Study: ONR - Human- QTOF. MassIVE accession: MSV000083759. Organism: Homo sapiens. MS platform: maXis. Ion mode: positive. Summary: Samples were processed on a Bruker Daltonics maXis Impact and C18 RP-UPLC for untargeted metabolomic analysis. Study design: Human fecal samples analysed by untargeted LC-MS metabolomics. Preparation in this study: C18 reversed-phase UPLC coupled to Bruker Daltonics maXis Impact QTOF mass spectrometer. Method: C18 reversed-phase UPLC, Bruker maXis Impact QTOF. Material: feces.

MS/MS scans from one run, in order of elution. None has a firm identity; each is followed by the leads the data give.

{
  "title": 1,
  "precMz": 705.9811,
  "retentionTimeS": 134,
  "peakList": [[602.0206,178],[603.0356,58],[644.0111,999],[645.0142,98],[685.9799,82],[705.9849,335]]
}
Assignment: Unknown.

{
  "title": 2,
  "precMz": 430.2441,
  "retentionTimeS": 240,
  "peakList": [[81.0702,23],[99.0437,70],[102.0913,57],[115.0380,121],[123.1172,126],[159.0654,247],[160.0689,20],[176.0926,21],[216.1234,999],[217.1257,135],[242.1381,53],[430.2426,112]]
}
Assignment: Likely COC(=O)CCC(=O)OCCN1C(C)(C)CC(OC(=O)CCC(=O)OC)CC1(C)C (C21H35NO8, [M+H]+). Class: Carboxylic acids and derivatives.
Ranked candidates for C21H35NO8 [M+H]+: COC(=O)CCC(=O)OCCN1C(C)(C)CC(OC(=O)CCC(=O)OC)CC1(C)C 0.78; not listed 0.22
Peaks: 430.2426 = C21H36NO8+ precursor; 242.1381 = C12H20NO4+; 216.1234 = C10H18NO4+; 159.0654 = C7H11O4+ from *CCOC(=O)CCC(=O)OC; 123.1172 = C9H15+; 115.0380 = C5H7O3+ from *C(=O)CCC(=O)OC; 102.0913 = C5H12NO+; 99.0437 = C5H7O2+

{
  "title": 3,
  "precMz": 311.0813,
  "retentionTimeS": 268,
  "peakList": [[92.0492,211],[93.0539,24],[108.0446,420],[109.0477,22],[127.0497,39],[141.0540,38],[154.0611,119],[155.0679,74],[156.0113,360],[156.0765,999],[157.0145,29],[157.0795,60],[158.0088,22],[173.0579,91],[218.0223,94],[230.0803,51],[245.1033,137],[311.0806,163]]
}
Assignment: Likely Sulfadimethoxine, COc1cc(NS(=O)(=O)c2ccc(N)cc2)nc(OC)n1 (C12H14N4O4S, [M+H]+). Class: Benzene and substituted derivatives.
Ranked candidates for C12H14N4O4S [M+H]+: Sulfadimethoxine, COc1cc(NS(=O)(=O)c2ccc(N)cc2)nc(OC)n1 0.79; sulphamoprine, COc1cc(OC)nc(NS(=O)(=O)c2ccc(N)cc2)n1 0.09; Sulfadoxine, COc1ncnc(NS(=O)(=O)c2ccc(N)cc2)c1OC 0.05; not listed 0.07
Peaks: 311.0806 = C12H15N4O4S+ precursor; 245.1033 = C12H13N4O2+; 218.0223 = C6H8N3O4S+ from *S(=O)(=O)Nc1cc(OC)nc(OC)n1; 156.0765 = C6H10N3O2+ from *Nc1cc(OC)nc(OC)n1; 156.0113 = C6H6NO2S+ from *S(=O)(=O)c1ccc(N)cc1; 154.0611 = C6H8N3O2+ from *Nc1cc(OC)nc(OC)n1; 108.0446 = C6H6NO+; 92.0492 = C6H6N+ from *c1ccc(N)cc1

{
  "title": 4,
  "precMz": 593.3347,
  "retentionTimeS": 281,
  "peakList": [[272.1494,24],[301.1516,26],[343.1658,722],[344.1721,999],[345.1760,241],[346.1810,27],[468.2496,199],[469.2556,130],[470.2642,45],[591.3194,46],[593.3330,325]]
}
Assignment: C33H45N4O6+; most likely C33H44N4O6 as [M+H]+. No structure assigned. Class: Tetrapyrroles and derivatives.
Ranked candidates for C33H44N4O6 [M+H]+: CCC1=C(C)C(Cc2[nH]c(C=C3N=C(CC4NC(=O)C(C)C4CC)C(C)=C3CCC(=O)O)c(CCC(=O)O)c2C)NC1=O (in silico) 0.16; not listed 0.84
Peaks: 593.3330 = C33H45N4O6+ precursor; 470.2642 = C26H36N3O5+; 469.2556 = C28H37O6+; 468.2496 = C26H34N3O5+; 344.1721 = C19H24N2O4+•; 343.1658 = C19H23N2O4+

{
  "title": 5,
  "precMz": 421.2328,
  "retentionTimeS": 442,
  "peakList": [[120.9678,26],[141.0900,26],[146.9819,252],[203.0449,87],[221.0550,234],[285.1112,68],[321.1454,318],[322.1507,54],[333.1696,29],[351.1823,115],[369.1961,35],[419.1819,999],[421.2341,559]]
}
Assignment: Ion formula C18H39NaO7P+; adduct and structure open. A better scan would help confirm this.

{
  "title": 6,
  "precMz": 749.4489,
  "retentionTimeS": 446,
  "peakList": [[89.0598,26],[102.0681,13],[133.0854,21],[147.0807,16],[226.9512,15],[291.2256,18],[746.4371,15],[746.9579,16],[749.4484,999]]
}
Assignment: Ion formula probably C41H65O12+. A better scan would help confirm this.
Peaks: 749.4484 = C41H65O12+ precursor; 147.0807 = C10H11O+

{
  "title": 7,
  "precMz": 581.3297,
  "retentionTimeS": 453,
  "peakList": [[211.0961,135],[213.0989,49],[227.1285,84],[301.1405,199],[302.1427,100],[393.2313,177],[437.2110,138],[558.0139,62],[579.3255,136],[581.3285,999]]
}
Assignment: Ion formula C29H50NaO10+; adduct and structure open. A better scan would help confirm this.

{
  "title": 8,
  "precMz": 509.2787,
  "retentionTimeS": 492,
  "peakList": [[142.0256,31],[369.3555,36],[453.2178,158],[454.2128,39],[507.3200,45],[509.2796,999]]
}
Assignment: Tentatively CC(C)(C)c1cc2c(c(C(C)(C)C)c1)OP(=O)(O)Oc1c(cc(C(C)(C)C)cc1C(C)(C)C)C2 (C29H43O4P, [M+Na]+). This ion alone may not settle the call.
Peaks: 509.2796 = C29H43NaO4P+ precursor; 453.2178 = C25H35NaO4P+

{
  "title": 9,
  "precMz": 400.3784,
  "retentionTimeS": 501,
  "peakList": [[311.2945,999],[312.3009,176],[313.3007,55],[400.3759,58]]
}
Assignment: [M]+ of C24H50NO3; a weak lead is 2-hydroxyethyl-dimethyl-(2-octadecanoyloxyethyl)azanium, CCCCCCCCCCCCCCCCCC(=O)OCC[N+](C)(C)CCO or something close to it.
Ranked candidates for C24H50NO3 [M]+: 2-hydroxyethyl-dimethyl-(2-octadecanoyloxyethyl)azanium, CCCCCCCCCCCCCCCCCC(=O)OCC[N+](C)(C)CCO 0.59; not listed 0.41
Peaks: 400.3759 = C24H50NO3+ precursor; 311.2945 = C20H39O2+

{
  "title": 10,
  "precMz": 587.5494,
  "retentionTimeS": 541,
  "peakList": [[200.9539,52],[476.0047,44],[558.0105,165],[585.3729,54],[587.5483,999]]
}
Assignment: Ion formula C36H72N2NaO2+; adduct and structure open. This ion alone may not settle the call.

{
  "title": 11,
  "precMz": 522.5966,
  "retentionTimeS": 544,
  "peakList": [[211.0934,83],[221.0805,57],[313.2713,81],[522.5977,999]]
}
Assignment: Ion formula C36H76N+; adduct and structure open.

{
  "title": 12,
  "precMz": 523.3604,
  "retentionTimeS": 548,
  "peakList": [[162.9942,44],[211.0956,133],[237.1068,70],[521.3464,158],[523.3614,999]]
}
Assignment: Ion formula probably C28H52NaO7+.

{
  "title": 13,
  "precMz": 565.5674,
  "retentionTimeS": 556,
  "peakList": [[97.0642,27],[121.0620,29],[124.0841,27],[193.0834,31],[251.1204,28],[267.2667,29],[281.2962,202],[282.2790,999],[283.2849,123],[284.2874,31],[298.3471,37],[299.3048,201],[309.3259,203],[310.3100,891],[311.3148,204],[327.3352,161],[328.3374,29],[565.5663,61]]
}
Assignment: Likely N-[2-(hexadecanoylamino)ethyl]octadecanamide, CCCCCCCCCCCCCCCCCC(=O)NCCNC(=O)CCCCCCCCCCCCCCC or a close isomer (C36H72N2O2, [M+H]+). Class: Fatty Acyls.
Ranked candidates for C36H72N2O2 [M+H]+: N-[2-(hexadecanoylamino)ethyl]octadecanamide, CCCCCCCCCCCCCCCCCC(=O)NCCNC(=O)CCCCCCCCCCCCCCC 0.73; not listed 0.27
Peaks: 565.5663 = C36H73N2O2+ precursor; 327.3352 = C20H43N2O+; 310.3100 = C20H40NO+; 309.3259 = C20H41N2+; 299.3048 = C18H39N2O+; 282.2790 = C18H36NO+; 281.2962 = C18H37N2+

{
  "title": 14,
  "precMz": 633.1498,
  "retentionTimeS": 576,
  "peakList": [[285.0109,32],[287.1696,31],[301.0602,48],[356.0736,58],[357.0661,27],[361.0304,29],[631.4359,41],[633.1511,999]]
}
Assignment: Likely siloxane background ion. A better scan would help confirm this.

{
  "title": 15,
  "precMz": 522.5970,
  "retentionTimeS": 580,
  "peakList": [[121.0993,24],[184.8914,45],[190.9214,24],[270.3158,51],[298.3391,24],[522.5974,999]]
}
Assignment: Ion formula C36H76N+; adduct and structure open.

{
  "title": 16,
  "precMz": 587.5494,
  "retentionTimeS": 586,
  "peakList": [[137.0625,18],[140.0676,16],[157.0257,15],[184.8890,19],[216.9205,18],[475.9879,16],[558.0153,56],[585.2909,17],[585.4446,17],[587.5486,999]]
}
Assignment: Ion formula C36H72N2NaO2+; adduct and structure open. This ion alone may not settle the call.

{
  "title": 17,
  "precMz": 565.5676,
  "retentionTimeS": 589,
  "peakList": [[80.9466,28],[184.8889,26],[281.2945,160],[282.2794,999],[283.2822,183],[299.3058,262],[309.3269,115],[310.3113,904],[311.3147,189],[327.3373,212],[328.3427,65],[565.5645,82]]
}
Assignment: Likely N-[2-(hexadecanoylamino)ethyl]octadecanamide, CCCCCCCCCCCCCCCCCC(=O)NCCNC(=O)CCCCCCCCCCCCCCC or a close isomer (C36H72N2O2, [M+H]+). Class: Fatty Acyls.
Ranked candidates for C36H72N2O2 [M+H]+: N-[2-(hexadecanoylamino)ethyl]octadecanamide, CCCCCCCCCCCCCCCCCC(=O)NCCNC(=O)CCCCCCCCCCCCCCC 0.73; not listed 0.27
Peaks: 565.5645 = C36H73N2O2+ precursor; 327.3373 = C20H43N2O+; 310.3113 = C20H40NO+; 309.3269 = C20H41N2+; 299.3058 = C18H39N2O+; 282.2794 = C18H36NO+; 281.2945 = C18H37N2+

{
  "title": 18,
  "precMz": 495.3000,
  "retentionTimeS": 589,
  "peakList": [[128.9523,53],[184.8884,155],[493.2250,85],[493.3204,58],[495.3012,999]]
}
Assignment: Ion formula C29H45NaO3P+; adduct and structure open. This ion alone may not settle the call.

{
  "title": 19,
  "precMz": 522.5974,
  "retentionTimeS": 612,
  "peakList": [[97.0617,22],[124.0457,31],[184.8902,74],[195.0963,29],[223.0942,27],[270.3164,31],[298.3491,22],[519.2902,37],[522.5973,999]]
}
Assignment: Ion formula probably C36H76N+.

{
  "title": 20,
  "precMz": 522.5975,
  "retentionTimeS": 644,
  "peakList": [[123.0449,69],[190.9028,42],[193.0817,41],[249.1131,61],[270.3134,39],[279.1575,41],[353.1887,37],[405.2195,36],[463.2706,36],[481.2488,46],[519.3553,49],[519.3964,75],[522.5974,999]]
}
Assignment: Ion formula probably C36H76N+.

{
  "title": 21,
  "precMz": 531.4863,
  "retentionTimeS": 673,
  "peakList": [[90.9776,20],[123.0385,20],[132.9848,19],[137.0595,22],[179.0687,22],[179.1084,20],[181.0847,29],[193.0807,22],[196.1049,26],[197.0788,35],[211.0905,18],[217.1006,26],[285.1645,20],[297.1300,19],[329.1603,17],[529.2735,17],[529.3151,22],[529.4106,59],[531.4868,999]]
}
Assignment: Ion formula C32H64N2NaO2+; adduct and structure open. This ion alone may not settle the call.

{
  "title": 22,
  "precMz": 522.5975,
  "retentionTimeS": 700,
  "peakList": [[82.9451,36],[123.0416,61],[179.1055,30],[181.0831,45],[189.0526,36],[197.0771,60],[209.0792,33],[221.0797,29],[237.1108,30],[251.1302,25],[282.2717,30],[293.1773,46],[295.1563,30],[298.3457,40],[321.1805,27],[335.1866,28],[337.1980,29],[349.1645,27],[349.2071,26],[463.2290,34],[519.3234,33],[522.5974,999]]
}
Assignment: Ion formula probably C36H76N+.
